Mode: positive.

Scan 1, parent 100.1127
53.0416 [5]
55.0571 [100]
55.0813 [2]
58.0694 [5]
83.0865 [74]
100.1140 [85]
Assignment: Composition C6H14N+; not identified further. Eluted at 4.4 min.

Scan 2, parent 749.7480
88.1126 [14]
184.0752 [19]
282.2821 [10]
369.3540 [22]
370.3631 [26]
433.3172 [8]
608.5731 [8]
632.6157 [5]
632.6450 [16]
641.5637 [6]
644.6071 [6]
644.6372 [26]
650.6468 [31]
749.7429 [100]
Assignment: By mass alone: 88.1126 C5H14N+. Formula candidates: C48H97N2O3+, score 0.24. Eluted at 8.6 min.

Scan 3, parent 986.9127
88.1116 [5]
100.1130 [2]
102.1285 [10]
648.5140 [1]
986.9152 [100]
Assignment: Ion formula probably C63H120NO6+. Eluted at 10.7 min.

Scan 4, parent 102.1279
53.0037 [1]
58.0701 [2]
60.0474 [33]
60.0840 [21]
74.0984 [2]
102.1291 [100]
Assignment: Ion formula probably C6H16N+. Eluted at 7.9 min.

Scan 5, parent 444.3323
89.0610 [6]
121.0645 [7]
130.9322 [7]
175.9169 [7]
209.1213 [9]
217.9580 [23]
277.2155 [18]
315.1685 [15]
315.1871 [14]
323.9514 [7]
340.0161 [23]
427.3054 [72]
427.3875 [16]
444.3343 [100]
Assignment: Ion formula probably C24H46NO6+. This scan alone may not settle the call. Eluted at 18.0 min.

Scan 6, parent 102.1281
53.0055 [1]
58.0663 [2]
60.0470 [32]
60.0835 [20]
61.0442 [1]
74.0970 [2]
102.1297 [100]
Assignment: Ion formula probably C6H16N+. Eluted at 3.1 min.

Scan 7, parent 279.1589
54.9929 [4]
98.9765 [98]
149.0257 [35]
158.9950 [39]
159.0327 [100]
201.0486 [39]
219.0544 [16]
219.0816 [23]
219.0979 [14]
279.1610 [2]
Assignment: Likely calcium adduct ion: CaC10H27N2O4+. Eluted at 3.7 min.

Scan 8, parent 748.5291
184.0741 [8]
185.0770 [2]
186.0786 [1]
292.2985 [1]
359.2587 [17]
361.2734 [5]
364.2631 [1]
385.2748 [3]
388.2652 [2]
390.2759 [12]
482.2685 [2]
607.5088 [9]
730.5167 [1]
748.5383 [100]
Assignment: Formula candidates: C45H70N3O6+, score 0.09. Eluted at 6.4 min.

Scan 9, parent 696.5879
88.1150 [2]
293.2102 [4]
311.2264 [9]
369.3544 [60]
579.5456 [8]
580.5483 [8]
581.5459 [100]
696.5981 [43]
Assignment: Ion formula probably C45H78NO4+. Eluted at 8.6 min.

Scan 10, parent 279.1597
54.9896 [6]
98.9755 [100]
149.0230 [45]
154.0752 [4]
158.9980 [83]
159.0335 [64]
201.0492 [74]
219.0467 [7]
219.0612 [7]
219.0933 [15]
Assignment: Likely calcium adduct ion: CaC10H27N2O4+. Eluted at 3.1 min.

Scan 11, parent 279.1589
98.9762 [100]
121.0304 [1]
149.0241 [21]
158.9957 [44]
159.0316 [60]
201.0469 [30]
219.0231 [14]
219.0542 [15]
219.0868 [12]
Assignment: Likely calcium adduct ion: CaC10H27N2O4+. Eluted at 3.3 min.

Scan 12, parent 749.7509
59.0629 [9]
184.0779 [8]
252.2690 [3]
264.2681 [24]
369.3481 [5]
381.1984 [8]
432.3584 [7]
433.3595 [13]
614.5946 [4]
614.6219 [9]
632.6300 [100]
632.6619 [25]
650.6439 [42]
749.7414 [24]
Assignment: Formula candidates: C48H97N2O3+, score 0.19. Eluted at 8.9 min.

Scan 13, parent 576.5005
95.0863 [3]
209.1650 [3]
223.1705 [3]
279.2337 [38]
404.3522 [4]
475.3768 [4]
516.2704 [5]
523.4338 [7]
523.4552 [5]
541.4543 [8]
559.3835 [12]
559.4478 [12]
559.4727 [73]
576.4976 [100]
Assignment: Ion formula probably C36H66NO4+. Eluted at 3.7 min.
Peaks:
576.4976 C36H66NO4+ (precursor)
559.4727 C36H63O4+
523.4552 C36H59O2+
404.3522 C26H46NO2+
279.2337 C18H31O2+
95.0863 C7H11+

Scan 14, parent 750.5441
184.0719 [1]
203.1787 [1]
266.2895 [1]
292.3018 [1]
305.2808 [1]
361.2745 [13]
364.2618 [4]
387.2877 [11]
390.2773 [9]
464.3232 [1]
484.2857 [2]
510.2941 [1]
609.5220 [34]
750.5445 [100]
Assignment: Composition C43H77NO7P+; not identified further. Eluted at 6.7 min.

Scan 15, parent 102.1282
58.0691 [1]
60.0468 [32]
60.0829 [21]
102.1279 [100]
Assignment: Ion formula probably C6H16N+. Eluted at 4.7 min.

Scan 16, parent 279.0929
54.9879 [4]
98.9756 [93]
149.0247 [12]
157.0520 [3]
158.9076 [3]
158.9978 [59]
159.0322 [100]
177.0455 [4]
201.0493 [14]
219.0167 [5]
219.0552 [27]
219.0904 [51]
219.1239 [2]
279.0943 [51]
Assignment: Reads as metal adduct ion. Eluted at 18.1 min.

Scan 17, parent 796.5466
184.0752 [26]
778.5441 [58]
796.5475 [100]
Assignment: C44H79NO9P+; most likely C44H78NO9P as [M+H]+. No structure assigned. Eluted at 4.1 min.
Peaks:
796.5475 C44H79NO9P+ (precursor)
778.5441 C44H77NO8P+
184.0752 C5H15NO4P+

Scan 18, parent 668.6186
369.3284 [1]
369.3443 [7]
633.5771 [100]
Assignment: Composition C41H82NO5+; not identified further. This scan alone may not settle the call. Eluted at 8.9 min.

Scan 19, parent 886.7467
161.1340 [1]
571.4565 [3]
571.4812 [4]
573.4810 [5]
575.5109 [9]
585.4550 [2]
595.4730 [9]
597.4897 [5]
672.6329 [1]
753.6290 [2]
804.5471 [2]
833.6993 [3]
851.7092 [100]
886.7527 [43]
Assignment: Composition C55H100NO7+; not identified further. Eluted at 8.8 min.

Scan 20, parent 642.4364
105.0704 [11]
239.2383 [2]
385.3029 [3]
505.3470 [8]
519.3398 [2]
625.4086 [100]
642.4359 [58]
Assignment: Ion formula probably C38H60NO7+. Eluted at 4.9 min.
Peaks:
642.4359 C38H60NO7+ (precursor)
625.4086 C38H57O7+
105.0704 C8H9+
Candidates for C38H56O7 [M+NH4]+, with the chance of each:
10% CCCCCCCCCCCCCCCC(=O)OCC(O)C1OC(c2ccc(C)cc2)OC2COC(c3ccc(C)cc3)OC21 (in silico)
90% other

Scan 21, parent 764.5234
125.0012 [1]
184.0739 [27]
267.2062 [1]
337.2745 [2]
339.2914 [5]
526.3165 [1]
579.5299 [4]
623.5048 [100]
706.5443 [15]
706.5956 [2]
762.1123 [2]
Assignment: Composition C43H75NO8P+; not identified further. Eluted at 6.0 min.

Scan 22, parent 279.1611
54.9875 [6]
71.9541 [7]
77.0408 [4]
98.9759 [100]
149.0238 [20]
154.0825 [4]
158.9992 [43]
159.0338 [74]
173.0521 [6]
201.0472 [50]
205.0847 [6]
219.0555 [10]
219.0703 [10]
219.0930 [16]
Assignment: Likely calcium adduct ion: CaC10H27N2O4+. Eluted at 8.3 min.

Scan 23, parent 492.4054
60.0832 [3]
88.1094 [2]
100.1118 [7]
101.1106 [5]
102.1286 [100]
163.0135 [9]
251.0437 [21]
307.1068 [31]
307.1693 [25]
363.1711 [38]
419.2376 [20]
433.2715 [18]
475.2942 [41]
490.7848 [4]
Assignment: By mass alone: 102.1286 C6H16N+, 100.1118 C6H14N+. Eluted at 3.3 min.

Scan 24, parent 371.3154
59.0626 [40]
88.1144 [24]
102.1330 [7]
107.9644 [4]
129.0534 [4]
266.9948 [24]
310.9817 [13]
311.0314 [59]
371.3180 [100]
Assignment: Ion formula probably C22H43O4+. The call may need more than this one scan. Eluted at 17.0 min.

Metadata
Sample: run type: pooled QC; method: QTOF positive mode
Project: Metabolomics Workbench ST000777 - GNPS - Metabolic Adaptations to Chronic and Acute Exercise in Overweight Adults (ATX-Study) preliminary data
